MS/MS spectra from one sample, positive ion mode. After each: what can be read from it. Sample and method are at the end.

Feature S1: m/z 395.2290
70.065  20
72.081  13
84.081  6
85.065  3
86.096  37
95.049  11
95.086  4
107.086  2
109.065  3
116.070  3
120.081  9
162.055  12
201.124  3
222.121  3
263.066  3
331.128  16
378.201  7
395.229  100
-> Tentative composition C19H31N4O5+. Elutes at 158 s.
Peak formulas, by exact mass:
  70.065: C4H8N+
  72.081: C4H10N+
  84.081: C5H10N+
  85.065: C5H9O+
  86.096: C5H12N+
  95.049: C6H7O+
  95.086: C7H11+
  107.086: C8H11+
  109.065: C7H9O+
  116.070: C5H10NO2+
  120.081: C8H10N+
  162.055: C9H8NO2+
  201.124: C9H17N2O3+ (C10H14N2O2 lost)
  378.201: C19H28N3O5+ (NH3 lost)
  395.229: precursor

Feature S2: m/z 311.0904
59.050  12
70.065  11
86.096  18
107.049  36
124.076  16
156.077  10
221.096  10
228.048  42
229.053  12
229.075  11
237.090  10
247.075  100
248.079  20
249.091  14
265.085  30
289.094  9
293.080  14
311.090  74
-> Mass differences fit H2O to 293.080, CH2O2 to 265.085, CH2O2 + H2O to 247.075. By mass alone: 86.096 C5H12N+, 70.065 C4H8N+, 59.050 C3H7O+. Often a marker: 86.096 (leucine or isoleucine immonium); isomers are possible. Elutes at 160 s.

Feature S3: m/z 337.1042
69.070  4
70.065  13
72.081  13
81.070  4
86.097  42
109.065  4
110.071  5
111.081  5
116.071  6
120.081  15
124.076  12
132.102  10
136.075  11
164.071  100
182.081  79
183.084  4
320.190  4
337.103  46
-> By mass alone: 120.081 C8H10N+, 116.071 C5H10NO2+, 86.097 C5H12N+, 72.081 C4H10N+, 70.065 C4H8N+. Often a marker: 120.081 (phenylalanine immonium), 86.097 (leucine or isoleucine immonium); isomers are possible. Elutes at 157 s.

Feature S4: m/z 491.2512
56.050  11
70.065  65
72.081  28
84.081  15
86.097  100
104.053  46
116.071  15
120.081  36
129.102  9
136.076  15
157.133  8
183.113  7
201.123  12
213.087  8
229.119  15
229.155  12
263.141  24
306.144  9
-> Ion C24H35N4O7+, likely [M+H]+ of C24H34N4O7; structure open. Elutes at 154 s.
Peak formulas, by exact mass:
  56.050: C3H6N+
  70.065: C4H8N+
  72.081: C4H10N+
  84.081: C5H10N+
  86.097: C5H12N+
  116.071: C5H10NO2+
  120.081: C8H10N+
  129.102: C6H13N2O+
  136.076: C8H10NO+
  157.133: C8H17N2O+
  183.113: C9H15N2O2+
  201.123: C9H17N2O3+
  213.087: C9H13N2O4+
  229.119: C10H17N2O4+
  229.155: C11H21N2O3+
  263.141: C17H17N3+•
  306.144: C15H20N3O4+ (C9H15NO3 lost)
Possible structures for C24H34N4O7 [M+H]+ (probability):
  0.07 CCC(C)C(NC(=O)C(N)CC(=O)O)C(=O)N1CCCC1C(=O)NC(Cc1ccccc1)C(=O)O
  0.03 CC(C)CC(N)C(=O)NC(CC(=O)O)C(=O)N1CCCC1C(=O)NC(Cc1ccccc1)C(=O)O (in silico)
  0.90 not listed

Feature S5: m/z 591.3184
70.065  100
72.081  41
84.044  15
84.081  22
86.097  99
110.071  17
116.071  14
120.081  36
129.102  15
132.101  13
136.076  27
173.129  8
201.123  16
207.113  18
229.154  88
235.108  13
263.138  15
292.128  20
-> Tentative composition C26H47N4O11+. This scan alone may not settle the call. Elutes at 155 s.
Peak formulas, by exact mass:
  70.065: C4H8N+
  72.081: C4H10N+
  84.044: C4H6NO+
  84.081: C5H10N+
  86.097: C5H12N+
  110.071: C5H8N3+
  116.071: C5H10NO2+
  120.081: C8H10N+
  129.102: C6H13N2O+
  132.101: C6H14NO2+
  136.076: C8H10NO+
  173.129: C8H17N2O2+
  201.123: C9H17N2O3+
  207.113: C11H15N2O2+
  229.154: C11H21N2O3+
  235.108: C12H15N2O3+
  263.138: C14H19N2O3+
  292.128: C14H18N3O4+

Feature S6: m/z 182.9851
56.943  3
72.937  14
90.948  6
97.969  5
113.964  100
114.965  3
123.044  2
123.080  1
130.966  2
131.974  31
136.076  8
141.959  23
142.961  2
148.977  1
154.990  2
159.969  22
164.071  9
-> Likely inorganic or metal-containing ion. Elutes at 155 s.

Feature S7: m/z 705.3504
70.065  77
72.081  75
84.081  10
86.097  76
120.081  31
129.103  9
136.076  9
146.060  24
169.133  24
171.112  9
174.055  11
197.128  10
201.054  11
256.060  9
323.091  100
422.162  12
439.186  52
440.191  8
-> By mass alone: 136.076 C8H10NO+, 129.103 C6H13N2O+, 120.081 C8H10N+, 86.097 C5H12N+, 84.081 C5H10N+, 72.081 C4H10N+, 70.065 C4H8N+. Often a marker: 120.081 (phenylalanine immonium), 86.097 (leucine or isoleucine immonium), 70.065 (proline immonium); isomers are possible. Elutes at 156 s.

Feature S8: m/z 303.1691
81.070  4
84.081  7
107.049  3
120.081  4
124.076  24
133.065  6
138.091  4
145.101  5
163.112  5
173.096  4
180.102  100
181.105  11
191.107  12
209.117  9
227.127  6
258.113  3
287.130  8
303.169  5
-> Tentative composition C17H23N2O3+. Elutes at 161 s.
Peak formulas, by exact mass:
  84.081: C5H10N+
  124.076: C7H10NO+ (C10H13NO2 lost)
  133.065: C9H9O+ (C8H14N2O2 lost)
  145.101: C11H13+ (C6H10N2O3 lost)
  163.112: C11H15O+ (C6H8N2O2 lost)
  180.102: C10H14NO2+ (C7H9NO lost)
  191.107: C12H15O2+ (C5H8N2O lost)
  209.117: C12H17O3+ (C5H6N2 lost)
  303.169: precursor

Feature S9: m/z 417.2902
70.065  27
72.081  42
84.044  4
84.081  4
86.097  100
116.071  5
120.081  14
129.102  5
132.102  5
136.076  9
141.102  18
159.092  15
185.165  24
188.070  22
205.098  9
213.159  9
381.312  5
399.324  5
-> By mass alone: 120.081 C8H10N+, 86.097 C5H12N+, 72.081 C4H10N+, 70.065 C4H8N+. Often a marker: 86.097 (leucine or isoleucine immonium), 70.065 (proline immonium); isomers are possible. Elutes at 158 s.

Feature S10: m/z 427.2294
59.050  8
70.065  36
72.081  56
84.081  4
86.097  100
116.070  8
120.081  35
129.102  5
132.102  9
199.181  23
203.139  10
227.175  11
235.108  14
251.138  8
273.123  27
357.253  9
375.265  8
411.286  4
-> By mass alone: 120.081 C8H10N+, 116.070 C5H10NO2+, 86.097 C5H12N+, 72.081 C4H10N+, 70.065 C4H8N+, 59.050 C3H7O+. Often a marker: 120.081 (phenylalanine immonium), 86.097 (leucine or isoleucine immonium), 70.065 (proline immonium); isomers are possible. Elutes at 159 s.

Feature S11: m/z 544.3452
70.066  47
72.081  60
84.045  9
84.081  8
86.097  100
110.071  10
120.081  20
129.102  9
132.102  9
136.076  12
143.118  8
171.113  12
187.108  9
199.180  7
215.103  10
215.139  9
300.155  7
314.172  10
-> By mass alone: 120.081 C8H10N+, 86.097 C5H12N+, 84.081 C5H10N+, 84.045 C4H6NO+, 72.081 C4H10N+, 70.066 C4H8N+. Often a marker: 120.081 (phenylalanine immonium), 86.097 (leucine or isoleucine immonium), 70.066 (proline immonium); isomers are possible. Elutes at 157 s.

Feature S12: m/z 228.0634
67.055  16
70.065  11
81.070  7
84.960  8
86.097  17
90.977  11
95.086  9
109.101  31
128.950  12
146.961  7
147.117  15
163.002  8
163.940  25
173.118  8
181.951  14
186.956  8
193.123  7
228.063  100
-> Probably not a sample metabolite as such: iron adduct ion, FeC4H18N3O4+. This scan alone may not settle the call. Elutes at 163 s.

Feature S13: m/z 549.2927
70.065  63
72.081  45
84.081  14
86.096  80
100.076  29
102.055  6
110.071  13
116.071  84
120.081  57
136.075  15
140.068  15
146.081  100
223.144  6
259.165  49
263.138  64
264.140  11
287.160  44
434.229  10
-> Ion C27H41N4O8+, likely [M+H]+ of C27H40N4O8; structure open. Elutes at 157 s.
Peak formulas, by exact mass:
  70.065: C4H8N+
  72.081: C4H10N+
  84.081: C5H10N+
  86.096: C5H12N+
  100.076: C5H10NO+
  102.055: C4H8NO2+
  110.071: C5H8N3+
  116.071: C5H10NO2+
  120.081: C8H10N+
  136.075: C8H10NO+
  140.068: C5H8N4O+•
  146.081: C6H12NO3+
  223.144: C12H19N2O2+
  259.165: C12H23N2O4+
  263.138: C14H19N2O3+
  287.160: C13H23N2O5+
  434.229: C22H32N3O6+ (C5H9NO2 lost)

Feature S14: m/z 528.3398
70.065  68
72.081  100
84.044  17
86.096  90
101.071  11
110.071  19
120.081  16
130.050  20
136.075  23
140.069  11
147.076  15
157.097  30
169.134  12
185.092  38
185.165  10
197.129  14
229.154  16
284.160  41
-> Ion C25H46N5O7+, likely [M+H]+ of C25H45N5O7; structure open. Elutes at 154 s.
Peak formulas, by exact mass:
  70.065: C4H8N+
  72.081: C4H10N+
  84.044: C4H6NO+
  86.096: C5H12N+
  101.071: C4H9N2O+
  110.071: C5H8N3+
  120.081: C8H10N+
  130.050: C5H8NO3+
  136.075: C8H10NO+
  140.069: C5H8N4O+•
  147.076: C5H11N2O3+
  157.097: C7H13N2O2+
  169.134: C9H17N2O+
  185.092: C8H13N2O3+
  185.165: C10H21N2O+
  197.129: C10H17N2O2+
  229.154: C11H21N2O3+
  284.160: C13H22N3O4+

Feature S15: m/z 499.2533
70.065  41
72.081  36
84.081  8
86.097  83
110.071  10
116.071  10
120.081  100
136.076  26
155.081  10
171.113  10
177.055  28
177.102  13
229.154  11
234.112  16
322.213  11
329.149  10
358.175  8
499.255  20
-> Ion C24H36N4NaO6+, likely [M+Na]+ of C24H36N4O6; structure open. This scan alone may not settle the call. Elutes at 155 s.
Peak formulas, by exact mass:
  70.065: C4H8N+
  72.081: C4H10N+
  84.081: C5H10N+
  86.097: C5H12N+
  110.071: C5H8N3+
  116.071: C5H10NO2+
  120.081: C8H10N+
  136.076: C8H10NO+
  155.081: C7H11N2O2+
  177.055: C10H9O3+
  177.102: C10H13N2O+
  229.154: C11H21N2O3+
  234.112: C13H16NO3+
  499.255: precursor
Possible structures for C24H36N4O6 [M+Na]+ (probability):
  0.08 CCC(C)C(N)C(=O)NC(C(=O)NC(Cc1ccccc1)C(=O)N1CCCC1C(=O)O)C(C)O (in silico)
  0.03 CCC(C)C(NC(=O)C(N)C(C)O)C(=O)NC(Cc1ccccc1)C(=O)N1CCCC1C(=O)O (in silico)
  0.89 not listed

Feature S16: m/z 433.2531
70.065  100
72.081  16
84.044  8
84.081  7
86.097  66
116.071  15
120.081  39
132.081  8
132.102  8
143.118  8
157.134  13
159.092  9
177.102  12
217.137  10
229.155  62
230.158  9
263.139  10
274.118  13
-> By mass alone: 159.092 C10H11N2+, 157.134 C8H17N2O+, 143.118 C7H15N2O+, 132.081 C9H10N+, 120.081 C8H10N+, 116.071 C5H10NO2+, 86.097 C5H12N+, 84.081 C5H10N+, 84.044 C4H6NO+, 72.081 C4H10N+, 70.065 C4H8N+. Often a marker: 120.081 (phenylalanine immonium), 86.097 (leucine or isoleucine immonium), 70.065 (proline immonium); isomers are possible. Elutes at 161 s.

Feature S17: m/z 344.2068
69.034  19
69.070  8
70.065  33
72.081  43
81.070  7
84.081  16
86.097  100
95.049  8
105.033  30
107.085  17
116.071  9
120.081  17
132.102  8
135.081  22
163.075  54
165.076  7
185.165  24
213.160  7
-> A weak lead: CAR 10:2;O2, C17H29NO6, [M+H]+. This scan alone may not settle the call. Elutes at 158 s.
Peak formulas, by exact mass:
  69.034: C4H5O+
  69.070: C5H9+
  70.065: C4H8N+
  72.081: C4H10N+
  81.070: C6H9+
  84.081: C5H10N+
  86.097: C5H12N+
  95.049: C6H7O+
  105.033: C7H5O+
  107.085: C8H11+
  116.071: C5H10NO2+
  120.081: C8H10N+
  132.102: C6H14NO2+
  135.081: C9H11O+
  163.075: C10H11O2+ (C7H19NO4 lost)
  165.076: C6H13O5+ (C11H17NO lost)

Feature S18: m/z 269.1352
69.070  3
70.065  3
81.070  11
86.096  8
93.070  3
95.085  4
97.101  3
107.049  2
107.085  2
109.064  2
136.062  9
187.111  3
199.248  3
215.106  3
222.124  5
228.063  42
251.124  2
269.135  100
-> By mass alone: 107.085 C8H11+, 97.101 C7H13+, 95.085 C7H11+, 93.070 C7H9+, 81.070 C6H9+, 70.065 C4H8N+, 69.070 C5H9+. Elutes at 161 s.

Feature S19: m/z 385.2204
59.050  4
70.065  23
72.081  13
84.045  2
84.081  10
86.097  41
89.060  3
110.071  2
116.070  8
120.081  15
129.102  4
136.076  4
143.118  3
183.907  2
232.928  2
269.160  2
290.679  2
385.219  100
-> By mass alone: 143.118 C7H15N2O+, 120.081 C8H10N+, 116.070 C5H10NO2+, 89.060 C4H9O2+, 86.097 C5H12N+, 84.081 C5H10N+, 72.081 C4H10N+, 70.065 C4H8N+, 59.050 C3H7O+. Often a marker: 120.081 (phenylalanine immonium), 86.097 (leucine or isoleucine immonium), 84.081 (lysine or pipecolate immonium); isomers are possible. Elutes at 154 s.

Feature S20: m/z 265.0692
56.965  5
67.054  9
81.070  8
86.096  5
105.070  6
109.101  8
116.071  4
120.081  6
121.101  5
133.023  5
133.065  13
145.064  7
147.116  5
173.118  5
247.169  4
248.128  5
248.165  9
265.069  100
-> Tentative composition C12H10N4NaO2+. Another ion of the same compound would help confirm this. Elutes at 162 s.

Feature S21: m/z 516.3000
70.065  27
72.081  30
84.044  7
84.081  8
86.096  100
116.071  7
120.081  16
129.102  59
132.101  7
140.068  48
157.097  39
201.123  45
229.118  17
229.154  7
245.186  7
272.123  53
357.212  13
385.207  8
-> Ion C23H42N5O8+, likely [M+H]+ of C23H41N5O8; structure open. Elutes at 161 s.
Peak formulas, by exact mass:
  70.065: C4H8N+
  72.081: C4H10N+
  84.044: C4H6NO+
  84.081: C5H10N+
  86.096: C5H12N+
  116.071: C5H10NO2+
  120.081: C8H10N+
  129.102: C6H13N2O+
  132.101: C6H14NO2+
  157.097: C7H13N2O2+
  201.123: C9H17N2O3+
  229.118: C10H17N2O4+
  229.154: C11H21N2O3+
  245.186: C12H25N2O3+
  272.123: C11H18N3O5+
  357.212: C16H29N4O5+ (C7H13NO3 lost)
  385.207: C17H29N4O6+ (C6H13NO2 lost)

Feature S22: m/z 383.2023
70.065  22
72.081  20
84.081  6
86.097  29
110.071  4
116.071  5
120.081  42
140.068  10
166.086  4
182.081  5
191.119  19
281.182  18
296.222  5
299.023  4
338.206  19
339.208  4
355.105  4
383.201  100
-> By mass alone: 120.081 C8H10N+, 116.071 C5H10NO2+, 86.097 C5H12N+, 84.081 C5H10N+, 72.081 C4H10N+, 70.065 C4H8N+. Often a marker: 120.081 (phenylalanine immonium), 86.097 (leucine or isoleucine immonium), 70.065 (proline immonium); isomers are possible. Tentative formulas, best first: C15H31N2O9+ (score 0.44, explains 79%). Elutes at 162 s.

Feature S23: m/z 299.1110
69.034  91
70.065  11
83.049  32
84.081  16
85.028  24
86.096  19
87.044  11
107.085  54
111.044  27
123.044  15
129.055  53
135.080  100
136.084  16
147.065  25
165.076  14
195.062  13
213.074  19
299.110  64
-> By mass alone: 107.085 C8H11+, 87.044 C4H7O2+, 86.096 C5H12N+, 85.028 C4H5O2+, 84.081 C5H10N+, 70.065 C4H8N+, 69.034 C4H5O+. Often a marker: 86.096 (leucine or isoleucine immonium), 84.081 (lysine or pipecolate immonium); isomers are possible. Elutes at 159 s.

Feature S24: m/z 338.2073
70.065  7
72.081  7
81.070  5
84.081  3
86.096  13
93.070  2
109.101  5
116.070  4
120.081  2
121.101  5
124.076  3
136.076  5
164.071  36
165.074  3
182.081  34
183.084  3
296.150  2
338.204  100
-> Tentative formulas, best first: C17H28N3O4+ (score 0.50, explains 93%). Top candidate: [M+H]+ of C17H27N3O4. If C17H28N3O4+: peaks explained: 182.081 C9H12NO3+, 164.071 C9H10NO2+, 136.076 C8H10NO+, 124.076 C7H10NO+, 121.101 C9H13+, 120.081 C8H10N+, 116.070 C5H10NO2+, 109.101 C8H13+, 93.070 C7H9+, 86.096 C5H12N+, 84.081 C5H10N+, 81.070 C6H9+, 72.081 C4H10N+, 70.065 C4H8N+. Elutes at 161 s.

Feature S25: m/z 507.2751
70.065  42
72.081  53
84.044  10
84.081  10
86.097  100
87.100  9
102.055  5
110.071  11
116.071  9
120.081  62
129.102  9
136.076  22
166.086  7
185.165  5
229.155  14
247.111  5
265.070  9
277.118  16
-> By mass alone: 120.081 C8H10N+, 116.071 C5H10NO2+, 86.097 C5H12N+, 84.081 C5H10N+, 84.044 C4H6NO+, 72.081 C4H10N+, 70.065 C4H8N+. Often a marker: 120.081 (phenylalanine immonium), 86.097 (leucine or isoleucine immonium), 70.065 (proline immonium); isomers are possible. Elutes at 162 s.

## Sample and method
Sample origin: Mus musculus
MS platform: Q Exactive
Preparation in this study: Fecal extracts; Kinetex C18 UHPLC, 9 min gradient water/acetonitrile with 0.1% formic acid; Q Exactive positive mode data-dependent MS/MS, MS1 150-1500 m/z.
This injection: strain: C57BL/6N; method: C18 UHPLC, Q Exactive, positive mode; material: feces
Data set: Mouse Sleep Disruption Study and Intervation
